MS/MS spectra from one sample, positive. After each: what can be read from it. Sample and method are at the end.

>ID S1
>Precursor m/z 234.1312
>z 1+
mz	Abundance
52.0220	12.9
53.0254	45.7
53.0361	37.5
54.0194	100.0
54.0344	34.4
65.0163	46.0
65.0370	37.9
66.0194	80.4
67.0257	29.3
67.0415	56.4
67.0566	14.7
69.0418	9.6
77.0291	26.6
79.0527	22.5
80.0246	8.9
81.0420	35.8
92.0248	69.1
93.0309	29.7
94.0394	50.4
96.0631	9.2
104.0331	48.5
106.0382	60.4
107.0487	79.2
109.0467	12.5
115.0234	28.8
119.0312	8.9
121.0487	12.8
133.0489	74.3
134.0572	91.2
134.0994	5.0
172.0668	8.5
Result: Fragments with one fitting formula: 104.0331 C3H6NO3+, 54.0344 C3H4N+. tR 0.7 min.

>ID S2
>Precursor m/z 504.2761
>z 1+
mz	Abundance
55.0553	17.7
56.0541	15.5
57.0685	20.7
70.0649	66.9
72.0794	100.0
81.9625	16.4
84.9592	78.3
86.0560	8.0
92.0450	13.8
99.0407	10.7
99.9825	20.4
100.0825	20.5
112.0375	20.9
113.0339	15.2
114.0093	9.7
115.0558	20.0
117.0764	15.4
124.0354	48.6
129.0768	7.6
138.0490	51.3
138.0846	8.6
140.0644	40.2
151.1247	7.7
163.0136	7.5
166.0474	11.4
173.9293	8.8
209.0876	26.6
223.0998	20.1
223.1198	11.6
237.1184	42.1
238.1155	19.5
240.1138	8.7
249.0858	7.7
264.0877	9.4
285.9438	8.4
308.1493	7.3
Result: Fragments with one fitting formula: 72.0794 C4H10N+, 70.0649 C4H8N+, 57.0685 C4H9+, 55.0553 C4H7+. Often a marker: 70.0649 (proline immonium); isomers are possible. tR 1.1 min.

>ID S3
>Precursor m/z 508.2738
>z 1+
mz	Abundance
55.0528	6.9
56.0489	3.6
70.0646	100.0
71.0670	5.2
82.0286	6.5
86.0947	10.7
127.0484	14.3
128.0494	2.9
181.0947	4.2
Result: Fragments with one fitting formula: 86.0947 C5H12N+, 82.0286 C4H4NO+, 70.0646 C4H8N+, 55.0528 C4H7+. Often a marker: 70.0646 (proline immonium); isomers are possible. tR 1.5 min.

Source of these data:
Sample origin: Antarctic bacteria
Instrument: Agilent QTOF
Project: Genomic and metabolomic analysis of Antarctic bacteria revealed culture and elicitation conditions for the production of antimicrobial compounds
